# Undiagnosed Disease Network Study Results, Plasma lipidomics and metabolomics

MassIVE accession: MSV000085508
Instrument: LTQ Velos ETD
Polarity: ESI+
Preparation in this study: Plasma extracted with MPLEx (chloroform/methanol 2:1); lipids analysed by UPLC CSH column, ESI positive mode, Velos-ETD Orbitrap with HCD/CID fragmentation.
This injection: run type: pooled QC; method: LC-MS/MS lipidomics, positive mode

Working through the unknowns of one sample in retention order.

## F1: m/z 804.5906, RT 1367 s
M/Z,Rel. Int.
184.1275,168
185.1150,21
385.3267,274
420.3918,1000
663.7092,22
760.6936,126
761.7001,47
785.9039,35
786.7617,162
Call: Ion formula C47H83NO7P+; adduct and structure open. This scan alone may not settle the call.

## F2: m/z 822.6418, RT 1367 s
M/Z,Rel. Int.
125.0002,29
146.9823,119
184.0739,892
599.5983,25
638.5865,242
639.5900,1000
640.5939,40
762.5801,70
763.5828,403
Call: A weak lead: PC O-40:5, C48H88NO7P, [M+H]+.
Assigned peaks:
- m/z 184.0739 C5H15NO4P+
- m/z 638.5865 C43H76NO2+ loss of C5H13O5P
- m/z 639.5900 C47H75+ loss of CH14NO7P
- m/z 762.5801 C45H81NO6P+ loss of C3H8O

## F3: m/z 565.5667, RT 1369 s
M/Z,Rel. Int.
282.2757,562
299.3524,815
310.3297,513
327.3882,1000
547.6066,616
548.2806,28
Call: Ion formula C36H73N2O2+; adduct and structure open. This scan alone may not settle the call. Some main peaks are unassigned, so the spectrum may be mixed.

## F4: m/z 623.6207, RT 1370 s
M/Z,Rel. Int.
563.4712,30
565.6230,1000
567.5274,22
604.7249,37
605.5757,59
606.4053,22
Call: Reads as inorganic or metal-containing ion. This scan alone may not settle the call.

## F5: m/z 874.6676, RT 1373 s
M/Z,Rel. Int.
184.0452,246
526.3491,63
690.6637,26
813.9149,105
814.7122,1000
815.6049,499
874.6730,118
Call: Ion formula probably C52H93NO7P+. This scan alone may not settle the call. Some main peaks are unassigned, so the spectrum may be mixed.

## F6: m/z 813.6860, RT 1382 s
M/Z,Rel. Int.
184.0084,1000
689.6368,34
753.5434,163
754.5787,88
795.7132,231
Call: Probably SM 42:2;O2, C47H93N2O6P, as [M+H]+. This scan alone may not settle the call.

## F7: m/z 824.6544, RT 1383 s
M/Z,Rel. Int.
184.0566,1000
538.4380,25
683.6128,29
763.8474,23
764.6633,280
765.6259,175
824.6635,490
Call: Ion formula probably C48H91NO7P+. This scan alone may not settle the call.

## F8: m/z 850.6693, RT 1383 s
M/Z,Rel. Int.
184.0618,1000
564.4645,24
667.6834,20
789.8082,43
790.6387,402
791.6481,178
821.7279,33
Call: Likely formula C50H92NO7P ([M+H]+, ion C50H93NO7P+). Class: Glycerophospholipids. This scan alone may not settle the call.
Assigned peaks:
- m/z 184.0618 C8H10NO4+

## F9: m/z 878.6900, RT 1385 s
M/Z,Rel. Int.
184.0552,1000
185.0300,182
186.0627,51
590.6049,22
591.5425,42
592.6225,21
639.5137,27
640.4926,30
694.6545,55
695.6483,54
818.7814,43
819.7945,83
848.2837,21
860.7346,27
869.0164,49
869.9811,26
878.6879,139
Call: Ion formula probably C52H95NO7P+. What was isolated is the M+2 isotope of that ion.

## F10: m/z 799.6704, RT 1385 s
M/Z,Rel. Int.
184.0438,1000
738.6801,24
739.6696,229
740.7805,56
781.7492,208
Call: Likely formula C46H91N2O6P ([M+H]+, ion C46H92N2O6P+). This scan alone may not settle the call.

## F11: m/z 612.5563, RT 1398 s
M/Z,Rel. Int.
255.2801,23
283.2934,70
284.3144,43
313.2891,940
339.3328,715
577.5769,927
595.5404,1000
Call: Ion formula probably C37H74NO5+.

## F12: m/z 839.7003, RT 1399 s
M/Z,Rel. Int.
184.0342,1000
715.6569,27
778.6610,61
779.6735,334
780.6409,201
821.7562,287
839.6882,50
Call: Ion formula probably C49H96N2O6P+. This scan alone may not settle the call. Some main peaks are unassigned, so the spectrum may be mixed.

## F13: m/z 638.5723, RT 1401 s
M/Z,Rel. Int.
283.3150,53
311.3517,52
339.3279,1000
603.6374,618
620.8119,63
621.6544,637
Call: Ion formula probably C39H76NO5+.

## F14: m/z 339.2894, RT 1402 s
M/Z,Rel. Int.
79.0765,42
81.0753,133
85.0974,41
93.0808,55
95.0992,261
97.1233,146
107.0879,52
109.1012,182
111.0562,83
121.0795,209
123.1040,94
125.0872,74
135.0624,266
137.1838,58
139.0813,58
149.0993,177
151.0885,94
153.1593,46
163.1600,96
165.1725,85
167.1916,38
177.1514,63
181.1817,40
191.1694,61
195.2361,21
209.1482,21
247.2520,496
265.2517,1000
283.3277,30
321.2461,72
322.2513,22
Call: Ion formula probably C21H39O3+. This scan alone may not settle the call.

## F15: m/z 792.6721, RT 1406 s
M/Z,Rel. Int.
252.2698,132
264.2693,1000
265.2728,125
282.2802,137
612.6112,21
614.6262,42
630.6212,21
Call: Probably HexCer 42:2;O2, C48H91NO8, as [M+H-H2O]+.
Assigned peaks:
- m/z 252.2698 C17H34N+
- m/z 264.2693 C18H34N+
- m/z 282.2802 C18H36NO+
- m/z 614.6262 C42H80NO+ loss of C6H10O6

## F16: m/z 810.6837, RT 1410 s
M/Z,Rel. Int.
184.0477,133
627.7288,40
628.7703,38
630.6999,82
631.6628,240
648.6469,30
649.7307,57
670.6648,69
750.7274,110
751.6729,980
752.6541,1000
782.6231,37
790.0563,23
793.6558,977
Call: Ion formula probably C48H92NO8+.
Assigned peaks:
- m/z 793.6558 C48H89O8+ loss of NH3
